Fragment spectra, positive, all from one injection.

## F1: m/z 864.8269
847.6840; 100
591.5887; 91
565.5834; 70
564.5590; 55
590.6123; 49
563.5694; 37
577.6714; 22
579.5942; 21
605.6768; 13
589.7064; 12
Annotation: Ion formula probably C55H108NO5+. What was isolated is the M+2 isotope of that ion. Eluted at 72.5 min.

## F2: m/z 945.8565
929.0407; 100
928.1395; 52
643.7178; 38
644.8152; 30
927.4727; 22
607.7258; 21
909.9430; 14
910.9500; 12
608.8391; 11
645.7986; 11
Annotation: Ion formula probably C59H113N2O6+. Another ion of the same compound would help confirm this. Eluted at 71.8 min.

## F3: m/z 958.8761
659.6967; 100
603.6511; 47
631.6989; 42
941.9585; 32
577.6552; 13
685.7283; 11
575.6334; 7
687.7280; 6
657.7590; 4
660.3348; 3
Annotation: Ion formula probably C61H116NO6+. This scan alone may not settle the call. Eluted at 72.5 min.

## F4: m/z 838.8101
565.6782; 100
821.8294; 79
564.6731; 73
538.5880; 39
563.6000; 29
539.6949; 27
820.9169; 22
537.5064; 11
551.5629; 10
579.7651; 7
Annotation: Ion formula probably C53H106NO5+. What was isolated is the M+2 isotope of that ion. Eluted at 72.3 min.

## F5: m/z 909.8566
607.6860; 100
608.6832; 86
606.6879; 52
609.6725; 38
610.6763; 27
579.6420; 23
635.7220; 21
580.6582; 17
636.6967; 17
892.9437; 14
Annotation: Ion formula probably C56H113N2O6+. Another ion of the same compound would help confirm this. Eluted at 72.5 min.

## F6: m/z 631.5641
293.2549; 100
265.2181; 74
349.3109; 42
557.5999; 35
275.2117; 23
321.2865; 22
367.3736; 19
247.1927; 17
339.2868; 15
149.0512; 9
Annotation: Composition C41H75O4+; not identified further. This scan alone may not settle the call. Eluted at 71.9 min.

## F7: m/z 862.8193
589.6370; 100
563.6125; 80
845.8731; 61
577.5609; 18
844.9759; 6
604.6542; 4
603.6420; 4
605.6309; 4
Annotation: Ion formula probably C55H108NO5+. This scan alone may not settle the call. Eluted at 72.2 min.

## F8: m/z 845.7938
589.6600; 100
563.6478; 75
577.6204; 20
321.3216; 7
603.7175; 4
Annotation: Ion formula probably C55H105O5+. This scan alone may not settle the call. Eluted at 72.3 min.

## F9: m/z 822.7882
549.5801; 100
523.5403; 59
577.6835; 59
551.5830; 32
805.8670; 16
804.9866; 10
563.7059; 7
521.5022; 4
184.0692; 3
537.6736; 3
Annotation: Ion formula probably C52H104NO5+. This scan alone may not settle the call. Eluted at 72.0 min.

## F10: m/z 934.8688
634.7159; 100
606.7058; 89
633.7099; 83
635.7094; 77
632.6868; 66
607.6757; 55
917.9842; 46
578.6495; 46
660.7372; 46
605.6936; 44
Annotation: Ion formula probably C59H114NO6+. What was isolated is the M+2 isotope of that ion. Eluted at 72.5 min.

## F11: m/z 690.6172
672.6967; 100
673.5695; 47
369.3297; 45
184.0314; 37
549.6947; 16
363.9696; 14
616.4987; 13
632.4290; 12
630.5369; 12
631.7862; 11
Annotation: Likely inorganic or metal-containing ion. Estimated probability 0.65. Eluted at 72.2 min.

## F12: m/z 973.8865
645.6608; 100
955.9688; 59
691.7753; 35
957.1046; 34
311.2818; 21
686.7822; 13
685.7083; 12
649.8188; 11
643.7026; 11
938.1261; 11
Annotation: Ion formula probably C61H117N2O6+. Another ion of the same compound would help confirm this. Eluted at 72.6 min.

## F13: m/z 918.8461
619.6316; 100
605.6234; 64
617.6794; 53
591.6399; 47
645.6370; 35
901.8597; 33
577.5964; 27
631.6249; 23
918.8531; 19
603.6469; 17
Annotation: Composition C58H112NO6+; not identified further. This scan alone may not settle the call. Eluted at 72.1 min.

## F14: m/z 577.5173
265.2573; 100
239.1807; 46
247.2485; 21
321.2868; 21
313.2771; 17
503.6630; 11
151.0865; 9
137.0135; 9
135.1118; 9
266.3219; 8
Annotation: Ion formula probably C37H69O4+. This scan alone may not settle the call. Eluted at 72.5 min.

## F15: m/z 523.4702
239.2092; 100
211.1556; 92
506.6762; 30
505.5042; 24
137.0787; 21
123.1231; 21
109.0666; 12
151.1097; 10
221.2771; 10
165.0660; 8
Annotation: Composition C33H63O4+; not identified further. This scan alone may not settle the call. Eluted at 71.8 min.

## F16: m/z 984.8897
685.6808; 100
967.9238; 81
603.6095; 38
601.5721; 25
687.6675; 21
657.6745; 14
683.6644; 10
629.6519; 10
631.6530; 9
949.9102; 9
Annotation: Ion formula probably C63H118NO6+. This scan alone may not settle the call. Eluted at 72.6 min.

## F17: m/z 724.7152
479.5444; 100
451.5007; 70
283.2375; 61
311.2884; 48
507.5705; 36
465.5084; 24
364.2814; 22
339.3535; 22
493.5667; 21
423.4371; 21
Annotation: Ion formula probably C46H94NO4+. This scan alone may not settle the call. Much of the strong signal is not assigned to this ion. Eluted at 71.9 min.

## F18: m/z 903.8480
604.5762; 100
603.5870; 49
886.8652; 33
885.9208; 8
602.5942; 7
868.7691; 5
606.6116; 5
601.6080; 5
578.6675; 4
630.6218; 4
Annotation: Ion formula probably C57H111N2O5+. Another ion of the same compound would help confirm this. Estimated probability 0.56. Eluted at 72.3 min.

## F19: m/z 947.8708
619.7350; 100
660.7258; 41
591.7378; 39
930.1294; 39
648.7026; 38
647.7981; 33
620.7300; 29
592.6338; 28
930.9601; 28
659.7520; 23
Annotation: Ion formula probably C59H115N2O6+. Another ion of the same compound would help confirm this. Eluted at 72.6 min.

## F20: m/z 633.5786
633.5806; 100 = C41H77O4+ (precursor)
95.0851; 51 = C7H11+
109.1009; 37 = C8H13+
97.1008; 28 = C7H13+
123.1166; 20 = C9H15+
135.1167; 18 = C10H15+
121.1009; 18 = C9H13+
111.1166; 15 = C8H15+
265.2520; 12 = C18H33O+
149.1323; 11 = C11H17+
Annotation: Ion formula probably C41H77O4+. Estimated probability 0.81. Eluted at 72.6 min.

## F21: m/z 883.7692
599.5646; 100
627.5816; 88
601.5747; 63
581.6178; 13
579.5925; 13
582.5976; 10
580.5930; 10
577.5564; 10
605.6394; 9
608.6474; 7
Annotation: Composition C55H104NaO6+; not identified further. This scan alone may not settle the call. Eluted at 72.0 min.

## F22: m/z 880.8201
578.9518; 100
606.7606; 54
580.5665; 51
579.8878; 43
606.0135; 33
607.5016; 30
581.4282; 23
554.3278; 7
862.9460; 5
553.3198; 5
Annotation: Ion formula probably C55H108NO6+. What was isolated is the M+2 isotope of that ion. Eluted at 71.8 min.

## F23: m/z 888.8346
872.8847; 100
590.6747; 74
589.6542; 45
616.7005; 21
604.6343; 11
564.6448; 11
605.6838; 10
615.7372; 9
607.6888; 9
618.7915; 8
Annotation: Ion formula probably C57H110NO5+. Eluted at 72.4 min.

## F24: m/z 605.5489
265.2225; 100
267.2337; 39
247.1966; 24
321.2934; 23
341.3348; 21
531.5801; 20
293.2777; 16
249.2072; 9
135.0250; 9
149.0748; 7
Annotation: Composition C39H73O4+; not identified further. This scan alone may not settle the call. Eluted at 72.5 min.

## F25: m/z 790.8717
790.8726; 100 = C54H112NO+ (precursor)
534.5967; 10 = C37H76N+
772.8629; 3 = C54H110N+ loss of H2O
535.6001; 3
773.8672; 2
562.6276; 1 = C39H80N+
538.5919; 1 = C36H76NO+
520.5814; 1 = C36H74N+
Annotation: [M+H]+ of C54H111NO; a weak lead is N,N-dioctadecyloctadecan-1-amine oxide, CCCCCCCCCCCCCCCCCC[N+]([O-])(CCCCCCCCCCCCCCCCCC)CCCCCCCCCCCCCCCCCC or something close to it. Estimated probability 0.60. Eluted at 72.7 min.
Ranked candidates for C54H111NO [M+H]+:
N,N-dioctadecyloctadecan-1-amine oxide, CCCCCCCCCCCCCCCCCC[N+]([O-])(CCCCCCCCCCCCCCCCCC)CCCCCCCCCCCCCCCCCC, p=60%
something else, p=40%

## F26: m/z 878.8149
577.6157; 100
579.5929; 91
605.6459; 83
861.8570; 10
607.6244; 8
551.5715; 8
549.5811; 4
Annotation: Ion formula probably C55H108NO6+. Estimated probability 0.80. Eluted at 72.1 min.

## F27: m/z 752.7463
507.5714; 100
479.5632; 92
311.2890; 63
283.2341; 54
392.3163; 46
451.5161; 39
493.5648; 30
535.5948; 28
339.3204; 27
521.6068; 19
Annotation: Ion formula probably C48H98NO4+. Eluted at 72.6 min.

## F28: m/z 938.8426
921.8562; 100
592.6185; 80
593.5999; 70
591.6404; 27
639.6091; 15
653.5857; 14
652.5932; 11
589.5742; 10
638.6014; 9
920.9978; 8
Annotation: Ion formula probably C61H110NO5+. What was isolated is the M+2 isotope of that ion. Eluted at 72.1 min.

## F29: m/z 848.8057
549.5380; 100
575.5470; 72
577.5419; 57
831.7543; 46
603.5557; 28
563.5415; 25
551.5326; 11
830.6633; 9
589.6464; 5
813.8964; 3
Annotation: Ion formula probably C54H106NO5+. This scan alone may not settle the call. Eluted at 72.0 min.

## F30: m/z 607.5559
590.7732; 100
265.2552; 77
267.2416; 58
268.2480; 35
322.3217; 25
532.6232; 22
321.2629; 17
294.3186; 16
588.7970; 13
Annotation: Ion formula probably C39H73O4+. What was isolated is the M+2 isotope of that ion. Eluted at 72.0 min.

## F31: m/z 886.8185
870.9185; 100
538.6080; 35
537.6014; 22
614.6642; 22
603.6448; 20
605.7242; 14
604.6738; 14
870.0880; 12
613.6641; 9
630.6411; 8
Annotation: Ion formula probably C57H108NO5+. This scan alone may not settle the call. Eluted at 72.1 min.

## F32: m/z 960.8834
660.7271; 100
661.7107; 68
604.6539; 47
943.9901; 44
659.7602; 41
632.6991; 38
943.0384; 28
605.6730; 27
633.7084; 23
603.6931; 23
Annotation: Ion formula probably C61H116NO6+. What was isolated is the M+2 isotope of that ion. Eluted at 72.5 min.

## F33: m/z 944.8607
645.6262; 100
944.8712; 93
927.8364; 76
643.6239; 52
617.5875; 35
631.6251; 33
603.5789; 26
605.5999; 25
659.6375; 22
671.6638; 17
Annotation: Ion formula probably C60H114NO6+. Eluted at 72.4 min.

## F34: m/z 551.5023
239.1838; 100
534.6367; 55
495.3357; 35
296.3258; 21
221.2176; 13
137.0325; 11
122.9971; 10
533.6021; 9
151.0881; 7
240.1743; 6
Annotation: Ion formula probably C36H63N4+. Eluted at 72.2 min.

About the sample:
Organism: Homo sapiens
Acquired on: LTQ Orbitrap Velos
Treatment: MERS-CoV delta16 mutant infection
Time: 12 hours
Material: Calu-3 2B4 cells
Method: lipidomics, positive mode
Project: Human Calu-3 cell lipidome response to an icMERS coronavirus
